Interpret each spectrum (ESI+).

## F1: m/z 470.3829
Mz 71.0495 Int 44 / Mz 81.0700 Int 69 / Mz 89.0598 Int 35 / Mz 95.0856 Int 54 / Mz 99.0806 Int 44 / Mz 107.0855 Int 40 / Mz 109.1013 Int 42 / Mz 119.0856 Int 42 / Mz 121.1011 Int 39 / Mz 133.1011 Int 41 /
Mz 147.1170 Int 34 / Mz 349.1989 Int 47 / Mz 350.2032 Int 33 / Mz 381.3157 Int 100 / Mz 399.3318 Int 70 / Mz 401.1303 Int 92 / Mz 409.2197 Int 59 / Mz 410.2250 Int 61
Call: Tentative composition C27H52NO5+. RT = 5.0 min.
Assigned peaks: 381.3157: C27H41O+ (H11NO4 lost); 147.1170: C11H15+; 119.0856: C9H11+; 109.1013: C8H13+; 107.0855: C8H11+; 99.0806: C6H11O+; 95.0856: C7H11+; 81.0700: C6H9+; 71.0495: C4H7O+

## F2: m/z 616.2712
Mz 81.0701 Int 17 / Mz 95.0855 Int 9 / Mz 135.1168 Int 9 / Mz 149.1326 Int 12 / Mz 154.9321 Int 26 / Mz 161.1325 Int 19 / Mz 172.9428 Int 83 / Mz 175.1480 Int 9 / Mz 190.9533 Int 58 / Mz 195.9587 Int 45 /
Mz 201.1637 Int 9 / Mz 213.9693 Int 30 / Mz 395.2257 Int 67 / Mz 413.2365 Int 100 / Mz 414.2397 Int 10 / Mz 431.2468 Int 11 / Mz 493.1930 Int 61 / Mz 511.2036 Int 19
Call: Fragments with one fitting formula: 161.1325 C12H17+, 149.1326 C11H17+, 135.1168 C10H15+, 95.0855 C7H11+, 81.0701 C6H9+. RT = 5.0 min

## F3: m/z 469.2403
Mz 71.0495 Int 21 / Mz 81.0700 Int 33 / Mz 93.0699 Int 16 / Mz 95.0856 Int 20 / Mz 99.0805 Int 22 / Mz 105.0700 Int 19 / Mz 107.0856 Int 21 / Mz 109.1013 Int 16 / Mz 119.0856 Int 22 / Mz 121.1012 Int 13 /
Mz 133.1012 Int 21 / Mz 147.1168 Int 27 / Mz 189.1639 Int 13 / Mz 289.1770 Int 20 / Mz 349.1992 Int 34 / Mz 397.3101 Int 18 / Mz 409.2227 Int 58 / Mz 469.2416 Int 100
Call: Tentative composition C22H38NaO9+. Another ion of the same compound would help confirm this. RT = 5.0 min.
Assigned peaks: 469.2416: C22H38NaO9+ precursor; 409.2227: C22H33O7+ (H5NaO2 lost); 349.1992: C18H30NaO5+; 289.1770: C16H26NaO3+; 189.1639: C14H21+; 147.1168: C11H15+; 119.0856: C9H11+; 109.1013: C8H13+; 107.0856: C8H11+; 105.0700: C8H9+; 99.0805: C6H11O+; 95.0856: C7H11+; 93.0699: C7H9+; 81.0700: C6H9+; 71.0495: C4H7O+

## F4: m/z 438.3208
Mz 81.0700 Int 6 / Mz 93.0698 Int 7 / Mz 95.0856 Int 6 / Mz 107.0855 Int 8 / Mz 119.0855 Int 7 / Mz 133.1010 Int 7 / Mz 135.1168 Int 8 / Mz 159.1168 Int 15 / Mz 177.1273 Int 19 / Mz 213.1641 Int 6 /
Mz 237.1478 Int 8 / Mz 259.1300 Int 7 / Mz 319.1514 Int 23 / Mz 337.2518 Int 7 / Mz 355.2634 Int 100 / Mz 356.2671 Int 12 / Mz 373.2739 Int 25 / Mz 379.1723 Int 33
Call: Tentative composition C25H44NO5+. RT = 5.0 min.
Assigned peaks: 373.2739: C24H37O3+ (CH7NO2 lost); 355.2634: C24H35O2+ (CH9NO3 lost); 337.2518: C24H33O+; 237.1478: C14H21O3+; 213.1641: C16H21+; 177.1273: C12H17O+; 159.1168: C12H15+; 135.1168: C10H15+; 119.0855: C9H11+; 107.0855: C8H11+; 95.0856: C7H11+; 93.0698: C7H9+; 81.0700: C6H9+

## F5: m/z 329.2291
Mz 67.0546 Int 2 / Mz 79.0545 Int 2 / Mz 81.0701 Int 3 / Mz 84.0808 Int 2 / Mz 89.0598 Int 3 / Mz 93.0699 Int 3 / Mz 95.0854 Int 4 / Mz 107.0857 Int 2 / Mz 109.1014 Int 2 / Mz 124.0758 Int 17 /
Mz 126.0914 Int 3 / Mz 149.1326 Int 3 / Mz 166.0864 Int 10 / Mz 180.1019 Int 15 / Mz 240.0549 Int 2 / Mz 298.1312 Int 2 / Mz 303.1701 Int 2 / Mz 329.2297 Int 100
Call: Fragments with one fitting formula: 149.1326 C11H17+, 126.0914 C7H12NO+, 124.0758 C7H10NO+, 109.1014 C8H13+, 107.0857 C8H11+, 95.0854 C7H11+, 93.0699 C7H9+, 89.0598 C4H9O2+, 84.0808 C5H10N+, 81.0701 C6H9+, 79.0545 C6H7+, 67.0546 C5H7+. RT = 5.1 min

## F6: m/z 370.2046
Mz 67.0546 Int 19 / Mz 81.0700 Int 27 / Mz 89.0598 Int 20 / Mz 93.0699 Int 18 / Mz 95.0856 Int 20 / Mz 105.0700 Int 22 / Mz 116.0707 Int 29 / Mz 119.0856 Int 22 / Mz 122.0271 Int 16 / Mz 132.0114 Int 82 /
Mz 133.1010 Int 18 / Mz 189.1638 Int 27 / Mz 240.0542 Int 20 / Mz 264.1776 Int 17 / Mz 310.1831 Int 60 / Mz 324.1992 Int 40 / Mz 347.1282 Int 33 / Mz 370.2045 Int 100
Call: C19H32NO4S+; most likely C19H31NO4S as [M+H]+. No structure assigned. RT = 5.1 min.
Assigned peaks: 370.2045: C19H32NO4S+ precursor; 324.1992: C18H30NO2S+ (CH2O2 lost); 310.1831: C17H28NO2S+ (C2H4O2 lost); 264.1776: C16H26NS+; 189.1638: C14H21+; 132.0114: C4H6NO2S+; 122.0271: C3H8NO2S+; 119.0856: C9H11+; 116.0707: C5H10NO2+; 105.0700: C8H9+; 95.0856: C7H11+; 93.0699: C7H9+; 81.0700: C6H9+; 67.0546: C5H7+

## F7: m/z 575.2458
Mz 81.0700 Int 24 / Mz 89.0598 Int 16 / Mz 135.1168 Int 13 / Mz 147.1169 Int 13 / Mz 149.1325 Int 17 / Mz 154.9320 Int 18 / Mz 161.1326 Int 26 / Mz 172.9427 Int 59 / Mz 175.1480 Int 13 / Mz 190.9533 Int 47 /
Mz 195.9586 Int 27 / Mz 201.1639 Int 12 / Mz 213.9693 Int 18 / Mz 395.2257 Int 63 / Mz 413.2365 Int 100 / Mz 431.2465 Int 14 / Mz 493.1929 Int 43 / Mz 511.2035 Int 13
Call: Fragments with one fitting formula: 161.1326 C12H17+, 149.1325 C11H17+, 147.1169 C11H15+, 135.1168 C10H15+, 89.0598 C4H9O2+, 81.0700 C6H9+. RT = 5.0 min

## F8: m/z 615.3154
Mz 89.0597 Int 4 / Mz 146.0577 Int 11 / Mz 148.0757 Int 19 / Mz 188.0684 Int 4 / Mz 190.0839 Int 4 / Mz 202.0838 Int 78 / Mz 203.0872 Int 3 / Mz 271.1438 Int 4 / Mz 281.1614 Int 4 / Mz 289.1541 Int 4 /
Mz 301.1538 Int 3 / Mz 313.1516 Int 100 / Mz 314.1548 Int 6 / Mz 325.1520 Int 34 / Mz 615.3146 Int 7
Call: [M+Na]+ of C33H44N4O6, probably Urobilinogen, CCC1=C(C)C(Cc2[nH]c(Cc3[nH]c(CC4NC(=O)C(C)=C4CC)c(C)c3CCC(=O)O)c(CCC(=O)O)c2C)NC1=O. Class: Tetrapyrroles and derivatives. RT = 5.1 min.
Assigned peaks: 615.3146: C33H44N4NaO6+ precursor; 289.1541: C16H21N2O3+; 202.0838: C10H13NNaO2+; 190.0839: C9H13NNaO2+; 148.0757: C9H10NO+; 146.0577: C7H9NNaO+
Candidates for C33H44N4O6 [M+Na]+, with the chance of each: 0.72 Urobilinogen, CCC1=C(C)C(Cc2[nH]c(Cc3[nH]c(CC4NC(=O)C(C)=C4CC)c(C)c3CCC(=O)O)c(CCC(=O)O)c2C)NC1=O; 0.08 CCC1=C(C)C(Cc2[nH]c(Cc3[nH]c(CC4NC(=O)C(CC)=C4C)c(C)c3CCC(=O)O)c(CCC(=O)O)c2C)NC1=O; 0.20 none of these

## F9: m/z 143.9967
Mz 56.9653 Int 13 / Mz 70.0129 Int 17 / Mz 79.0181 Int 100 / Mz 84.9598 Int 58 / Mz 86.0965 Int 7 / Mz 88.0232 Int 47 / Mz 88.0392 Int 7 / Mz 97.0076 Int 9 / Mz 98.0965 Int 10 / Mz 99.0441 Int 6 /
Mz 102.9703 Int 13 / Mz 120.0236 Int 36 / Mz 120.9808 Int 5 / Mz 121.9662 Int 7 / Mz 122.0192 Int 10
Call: Fragments with one fitting formula: 79.0181 C5H3O+. RT = 5.0 min

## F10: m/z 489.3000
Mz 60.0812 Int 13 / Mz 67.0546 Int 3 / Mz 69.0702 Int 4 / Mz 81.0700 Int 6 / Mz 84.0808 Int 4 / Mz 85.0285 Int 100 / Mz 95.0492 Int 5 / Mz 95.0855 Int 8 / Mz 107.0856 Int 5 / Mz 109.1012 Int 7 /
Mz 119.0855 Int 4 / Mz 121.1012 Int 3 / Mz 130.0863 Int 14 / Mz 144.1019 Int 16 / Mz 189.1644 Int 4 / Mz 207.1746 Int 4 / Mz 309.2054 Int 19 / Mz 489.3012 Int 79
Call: Fragments with one fitting formula: 144.1019 C7H14NO2+, 130.0863 C6H12NO2+, 109.1012 C8H13+, 95.0855 C7H11+, 85.0285 C4H5O2+, 81.0700 C6H9+, 60.0812 C3H10N+. RT = 5.0 min

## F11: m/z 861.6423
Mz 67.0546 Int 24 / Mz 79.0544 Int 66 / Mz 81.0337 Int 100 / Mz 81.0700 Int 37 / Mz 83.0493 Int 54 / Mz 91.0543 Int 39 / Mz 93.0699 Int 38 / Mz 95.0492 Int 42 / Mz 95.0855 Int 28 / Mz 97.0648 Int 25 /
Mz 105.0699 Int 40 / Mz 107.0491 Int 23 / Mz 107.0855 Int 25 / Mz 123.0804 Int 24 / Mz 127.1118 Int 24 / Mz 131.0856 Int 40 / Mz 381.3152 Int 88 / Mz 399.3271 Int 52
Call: Fragments with one fitting formula: 131.0856 C10H11+, 127.1118 C8H15O+, 123.0804 C8H11O+, 107.0855 C8H11+, 107.0491 C7H7O+, 105.0699 C8H9+, 97.0648 C6H9O+, 95.0855 C7H11+, 95.0492 C6H7O+, 93.0699 C7H9+, 91.0543 C7H7+, 83.0493 C5H7O+, 81.0700 C6H9+, 81.0337 C5H5O+, 79.0544 C6H7+, 67.0546 C5H7+. RT = 5.0 min

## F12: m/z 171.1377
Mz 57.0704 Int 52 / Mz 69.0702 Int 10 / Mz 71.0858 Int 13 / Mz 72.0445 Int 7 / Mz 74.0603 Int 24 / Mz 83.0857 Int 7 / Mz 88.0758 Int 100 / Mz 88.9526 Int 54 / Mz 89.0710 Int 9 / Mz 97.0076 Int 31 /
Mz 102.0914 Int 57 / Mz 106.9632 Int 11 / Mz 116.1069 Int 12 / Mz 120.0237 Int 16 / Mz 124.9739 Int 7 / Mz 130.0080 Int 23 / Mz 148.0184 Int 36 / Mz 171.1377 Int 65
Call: Composition C10H19O2+; not identified further. Some main peaks are unassigned, so the spectrum may be mixed. RT = 5.0 min

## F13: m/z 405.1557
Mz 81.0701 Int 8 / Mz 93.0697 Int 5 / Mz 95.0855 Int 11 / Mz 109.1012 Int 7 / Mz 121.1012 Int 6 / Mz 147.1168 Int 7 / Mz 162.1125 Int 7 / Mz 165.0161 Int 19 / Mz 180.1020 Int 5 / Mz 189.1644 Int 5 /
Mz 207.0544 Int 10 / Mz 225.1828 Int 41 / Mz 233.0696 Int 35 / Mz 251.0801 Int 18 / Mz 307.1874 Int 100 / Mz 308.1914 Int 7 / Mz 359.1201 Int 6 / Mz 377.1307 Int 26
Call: C16H30NaO8S+; most likely C16H30O8S as [M+Na]+. No structure assigned. RT = 5.1 min.
Assigned peaks: 307.1874: C16H28NaO4+ (H2O4S lost); 225.1828: C12H26NaO2+; 189.1644: C14H21+; 147.1168: C11H15+; 109.1012: C8H13+; 95.0855: C7H11+; 93.0697: C7H9+; 81.0701: C6H9+
Candidates for C16H30O8S [M+Na]+, with the chance of each: 0.15 4-(2-decoxyethoxy)-4-oxo-3-sulfobutanoic acid, CCCCCCCCCCOCCOC(=O)C(CC(=O)O)S(=O)(=O)O; 0.07 CCCCCCCCCCOCCOC(=O)CC(C(=O)O)S(=O)(=O)O (in silico); 0.03 4-(3-nonoxypropoxy)-4-oxo-3-sulfobutanoic acid, CCCCCCCCCOCCCOC(=O)C(CC(=O)O)S(=O)(=O)O; 0.75 none of these

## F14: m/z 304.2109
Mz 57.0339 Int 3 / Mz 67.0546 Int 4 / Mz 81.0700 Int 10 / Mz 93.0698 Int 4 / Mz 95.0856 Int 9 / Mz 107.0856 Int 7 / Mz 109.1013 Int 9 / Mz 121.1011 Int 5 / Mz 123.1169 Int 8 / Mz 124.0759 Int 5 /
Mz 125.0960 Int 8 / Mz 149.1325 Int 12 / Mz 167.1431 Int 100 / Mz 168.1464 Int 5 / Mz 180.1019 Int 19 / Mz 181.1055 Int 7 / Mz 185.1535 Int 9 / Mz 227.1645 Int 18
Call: C15H30NO5+; most likely C15H26O5 as [M+NH4]+. No structure assigned. RT = 5.0 min.
Assigned peaks: 227.1645: C13H23O3+ (C2H7NO2 lost); 185.1535: C11H21O2+; 167.1431: C11H19O+; 149.1325: C11H17+; 125.0960: C8H13O+; 123.1169: C9H15+; 109.1013: C8H13+; 107.0856: C8H11+; 95.0856: C7H11+; 93.0698: C7H9+; 81.0700: C6H9+

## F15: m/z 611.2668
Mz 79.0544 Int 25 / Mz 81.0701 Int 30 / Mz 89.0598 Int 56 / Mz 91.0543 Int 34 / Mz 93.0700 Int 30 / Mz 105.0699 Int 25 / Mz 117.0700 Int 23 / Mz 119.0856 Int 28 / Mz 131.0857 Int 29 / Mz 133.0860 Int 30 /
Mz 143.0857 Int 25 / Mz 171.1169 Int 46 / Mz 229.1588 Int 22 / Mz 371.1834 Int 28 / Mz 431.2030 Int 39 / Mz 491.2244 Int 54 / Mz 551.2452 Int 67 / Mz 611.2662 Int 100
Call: Tentative composition C28H44NaO13+. RT = 5.1 min.
Assigned peaks: 611.2662: C28H44NaO13+ precursor; 551.2452: C26H40NaO11+ (C2H4O2 lost); 491.2244: C24H36NaO9+; 431.2030: C22H32NaO7+; 371.1834: C20H28NaO5+; 229.1588: C16H21O+; 171.1169: C13H15+; 143.0857: C11H11+; 131.0857: C10H11+; 119.0856: C9H11+; 117.0700: C9H9+; 105.0699: C8H9+; 93.0700: C7H9+; 91.0543: C7H7+; 89.0598: C4H9O2+; 81.0701: C6H9+; 79.0544: C6H7+

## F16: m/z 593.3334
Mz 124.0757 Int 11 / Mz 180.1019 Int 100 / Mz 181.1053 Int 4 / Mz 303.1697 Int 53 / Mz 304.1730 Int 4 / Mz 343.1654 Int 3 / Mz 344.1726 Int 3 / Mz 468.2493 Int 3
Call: [M+H]+ of C33H44N4O6, probably Urobilinogen, CCC1=C(C)C(Cc2[nH]c(Cc3[nH]c(CC4NC(=O)C(C)=C4CC)c(C)c3CCC(=O)O)c(CCC(=O)O)c2C)NC1=O. Class: Tetrapyrroles and derivatives. RT = 5.1 min.
Assigned peaks: 303.1697: C17H23N2O3+; 180.1019: C10H14NO2+; 124.0757: C7H10NO+
Candidates for C33H44N4O6 [M+H]+, with the chance of each: 0.70 Urobilinogen, CCC1=C(C)C(Cc2[nH]c(Cc3[nH]c(CC4NC(=O)C(C)=C4CC)c(C)c3CCC(=O)O)c(CCC(=O)O)c2C)NC1=O; 0.06 CCC1=C(C)C(Cc2[nH]c(Cc3[nH]c(CC4NC(=O)C(CC)=C4C)c(C)c3CCC(=O)O)c(CCC(=O)O)c2C)NC1=O; 0.24 none of these

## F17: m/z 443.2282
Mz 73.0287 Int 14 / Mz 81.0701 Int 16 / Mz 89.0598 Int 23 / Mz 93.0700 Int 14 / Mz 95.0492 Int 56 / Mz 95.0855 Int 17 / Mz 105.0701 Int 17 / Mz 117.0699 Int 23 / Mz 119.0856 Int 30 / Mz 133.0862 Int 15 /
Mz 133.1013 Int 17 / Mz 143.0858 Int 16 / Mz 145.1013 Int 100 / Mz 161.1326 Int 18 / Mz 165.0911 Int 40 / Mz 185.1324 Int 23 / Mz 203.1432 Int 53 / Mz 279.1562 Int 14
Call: C22H35O9+; most likely C22H34O9 as [M+H]+. No structure assigned. RT = 5.1 min.
Assigned peaks: 203.1432: C14H19O+; 185.1324: C14H17+; 165.0911: C10H13O2+; 161.1326: C12H17+; 145.1013: C11H13+; 143.0858: C11H11+; 119.0856: C9H11+; 117.0699: C9H9+; 105.0701: C8H9+; 95.0855: C7H11+; 95.0492: C6H7O+; 93.0700: C7H9+; 89.0598: C4H9O2+; 81.0701: C6H9+; 73.0287: C3H5O2+

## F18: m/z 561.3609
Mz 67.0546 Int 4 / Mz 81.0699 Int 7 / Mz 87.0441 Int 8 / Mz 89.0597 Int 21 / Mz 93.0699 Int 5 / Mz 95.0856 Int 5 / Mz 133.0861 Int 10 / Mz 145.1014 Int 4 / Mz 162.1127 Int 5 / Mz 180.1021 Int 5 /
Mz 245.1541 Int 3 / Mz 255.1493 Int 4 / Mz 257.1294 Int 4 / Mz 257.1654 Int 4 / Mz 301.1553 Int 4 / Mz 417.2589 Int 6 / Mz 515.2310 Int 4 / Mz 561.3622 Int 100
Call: Fragments with one fitting formula: 162.1127 C7H16NO3+, 145.1014 C11H13+, 95.0856 C7H11+, 93.0699 C7H9+, 89.0597 C4H9O2+, 87.0441 C4H7O2+, 81.0699 C6H9+, 67.0546 C5H7+. RT = 5.0 min

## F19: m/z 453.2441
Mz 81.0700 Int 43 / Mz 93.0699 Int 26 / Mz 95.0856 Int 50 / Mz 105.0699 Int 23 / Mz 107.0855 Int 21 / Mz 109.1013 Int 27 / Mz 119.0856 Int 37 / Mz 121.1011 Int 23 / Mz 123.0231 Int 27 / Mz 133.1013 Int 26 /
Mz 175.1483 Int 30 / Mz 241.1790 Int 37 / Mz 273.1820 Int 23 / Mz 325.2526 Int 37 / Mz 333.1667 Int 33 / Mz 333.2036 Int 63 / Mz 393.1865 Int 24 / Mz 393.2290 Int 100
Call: Losses from the precursor: C6H12O6 to 273.1820. Fragments with one fitting formula: 119.0856 C9H11+, 109.1013 C8H13+, 107.0855 C8H11+, 105.0699 C8H9+, 95.0856 C7H11+, 93.0699 C7H9+, 81.0700 C6H9+. RT = 5.1 min

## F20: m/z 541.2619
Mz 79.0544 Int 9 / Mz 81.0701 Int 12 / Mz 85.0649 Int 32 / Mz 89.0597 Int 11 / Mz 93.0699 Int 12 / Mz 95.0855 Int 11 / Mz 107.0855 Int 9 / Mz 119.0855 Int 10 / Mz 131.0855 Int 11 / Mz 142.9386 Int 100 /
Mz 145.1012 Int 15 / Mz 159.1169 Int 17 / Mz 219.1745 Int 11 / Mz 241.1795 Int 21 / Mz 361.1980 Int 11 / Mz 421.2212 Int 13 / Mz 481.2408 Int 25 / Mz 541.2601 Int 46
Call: Tentative composition C27H41O11+. A better scan would help confirm this. RT = 5.0 min.
Assigned peaks: 541.2601: C27H41O11+ precursor; 421.2212: C23H33O7+; 241.1795: C14H25O3+; 219.1745: C15H23O+; 159.1169: C12H15+; 145.1012: C11H13+; 131.0855: C10H11+; 119.0855: C9H11+; 107.0855: C8H11+; 95.0855: C7H11+; 93.0699: C7H9+; 89.0597: C4H9O2+; 85.0649: C5H9O+; 81.0701: C6H9+; 79.0544: C6H7+

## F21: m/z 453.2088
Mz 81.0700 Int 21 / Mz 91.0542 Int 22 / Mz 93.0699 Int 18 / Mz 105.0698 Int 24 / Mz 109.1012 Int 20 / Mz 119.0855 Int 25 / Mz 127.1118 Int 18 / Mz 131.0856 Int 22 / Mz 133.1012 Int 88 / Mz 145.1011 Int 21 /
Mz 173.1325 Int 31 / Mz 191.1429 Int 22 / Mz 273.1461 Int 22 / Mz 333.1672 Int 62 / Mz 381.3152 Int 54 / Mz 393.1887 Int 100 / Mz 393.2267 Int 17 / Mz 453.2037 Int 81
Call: Losses from the precursor: C2H4O2 to 393.1887, C6H12O6 to 273.1461. Fragments with one fitting formula: 173.1325 C13H17+, 145.1011 C11H13+, 131.0856 C10H11+, 127.1118 C8H15O+, 119.0855 C9H11+, 109.1012 C8H13+, 105.0698 C8H9+, 93.0699 C7H9+, 91.0542 C7H7+, 81.0700 C6H9+. Candidate ion formulas, none certain: C21H34NaO9+ (86% of fragment height). RT = 5.0 min

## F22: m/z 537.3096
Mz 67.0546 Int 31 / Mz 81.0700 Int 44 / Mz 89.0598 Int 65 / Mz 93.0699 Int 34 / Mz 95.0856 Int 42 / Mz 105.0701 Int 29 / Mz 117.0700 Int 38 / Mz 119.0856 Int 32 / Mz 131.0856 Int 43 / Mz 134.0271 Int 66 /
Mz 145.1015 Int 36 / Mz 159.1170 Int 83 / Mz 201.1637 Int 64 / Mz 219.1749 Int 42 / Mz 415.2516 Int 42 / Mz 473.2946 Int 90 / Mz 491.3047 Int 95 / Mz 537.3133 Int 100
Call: Losses from the precursor: CH2O2 to 491.3047, CH2O2 + H2O to 473.2946. Fragments with one fitting formula: 159.1170 C12H15+, 145.1015 C11H13+, 131.0856 C10H11+, 119.0856 C9H11+, 117.0700 C9H9+, 105.0701 C8H9+, 95.0856 C7H11+, 93.0699 C7H9+, 89.0598 C4H9O2+, 81.0700 C6H9+, 67.0546 C5H7+. RT = 5.0 min

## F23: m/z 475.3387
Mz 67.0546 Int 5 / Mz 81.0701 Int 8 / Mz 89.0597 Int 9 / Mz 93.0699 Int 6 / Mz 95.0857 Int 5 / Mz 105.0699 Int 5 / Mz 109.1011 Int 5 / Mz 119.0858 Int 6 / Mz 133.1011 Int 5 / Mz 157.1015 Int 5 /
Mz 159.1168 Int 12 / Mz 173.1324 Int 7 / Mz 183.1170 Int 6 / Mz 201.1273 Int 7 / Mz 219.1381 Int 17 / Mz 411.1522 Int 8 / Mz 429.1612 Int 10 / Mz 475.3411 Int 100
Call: C27H48NaO5+; most likely C27H48O5 as [M+Na]+. No structure assigned. RT = 5.0 min.
Assigned peaks: 475.3411: C27H48NaO5+ precursor; 219.1381: C14H19O2+; 201.1273: C14H17O+; 183.1170: C14H15+; 173.1324: C13H17+; 159.1168: C12H15+; 157.1015: C12H13+; 119.0858: C9H11+; 109.1011: C8H13+; 105.0699: C8H9+; 95.0857: C7H11+; 93.0699: C7H9+; 81.0701: C6H9+; 67.0546: C5H7+

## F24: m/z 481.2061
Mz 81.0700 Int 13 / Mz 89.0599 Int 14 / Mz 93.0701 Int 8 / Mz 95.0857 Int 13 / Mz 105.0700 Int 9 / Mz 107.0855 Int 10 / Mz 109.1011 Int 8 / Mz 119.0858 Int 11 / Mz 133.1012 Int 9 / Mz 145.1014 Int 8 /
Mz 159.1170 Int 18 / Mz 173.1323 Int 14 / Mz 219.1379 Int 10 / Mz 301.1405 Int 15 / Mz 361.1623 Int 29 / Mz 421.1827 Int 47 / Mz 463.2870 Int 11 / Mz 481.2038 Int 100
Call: C22H34NaO10+; most likely C22H34O10 as [M+Na]+. No structure assigned. RT = 5.0 min.
Assigned peaks: 481.2038: C22H34NaO10+ precursor; 421.1827: C20H30NaO8+ (C2H4O2 lost); 361.1623: C18H26NaO6+; 301.1405: C16H22NaO4+; 219.1379: C14H19O2+; 173.1323: C13H17+; 159.1170: C12H15+; 145.1014: C11H13+; 119.0858: C9H11+; 109.1011: C8H13+; 107.0855: C8H11+; 105.0700: C8H9+; 95.0857: C7H11+; 93.0701: C7H9+; 89.0599: C4H9O2+; 81.0700: C6H9+

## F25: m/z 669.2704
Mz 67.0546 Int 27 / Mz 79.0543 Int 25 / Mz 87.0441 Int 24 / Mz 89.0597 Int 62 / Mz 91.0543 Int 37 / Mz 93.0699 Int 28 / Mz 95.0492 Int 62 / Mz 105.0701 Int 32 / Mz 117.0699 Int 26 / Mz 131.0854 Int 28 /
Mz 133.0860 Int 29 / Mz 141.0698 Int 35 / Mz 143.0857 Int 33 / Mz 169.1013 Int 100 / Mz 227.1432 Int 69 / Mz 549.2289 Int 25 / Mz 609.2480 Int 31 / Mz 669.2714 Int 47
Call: Losses from the precursor: C2H4O2 to 609.2480. Candidate ion formulas, none certain: C27H45N2O17+ (100% of fragment height); C39H41O10+ (96% of fragment height). Assuming C27H45N2O17+: peaks explained: 609.2480 C25H41N2O15+, 549.2289 C23H37N2O13+, 227.1432 C16H19O+, 169.1013 C13H13+, 143.0857 C11H11+, 141.0698 C11H9+, 131.0854 C10H11+, 117.0699 C9H9+, 105.0701 C8H9+, 95.0492 C6H7O+, 93.0699 C7H9+, 91.0543 C7H7+, 89.0597 C4H9O2+, 87.0441 C4H7O2+, 79.0543 C6H7+, 67.0546 C5H7+. RT = 5.0 min

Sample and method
Species: Homo sapiens
MS platform: Q Exactive
Study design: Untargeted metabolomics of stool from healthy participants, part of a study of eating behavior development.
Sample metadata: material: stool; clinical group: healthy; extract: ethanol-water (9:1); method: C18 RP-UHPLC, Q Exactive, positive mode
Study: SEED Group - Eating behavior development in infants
Tags: Metabolomics
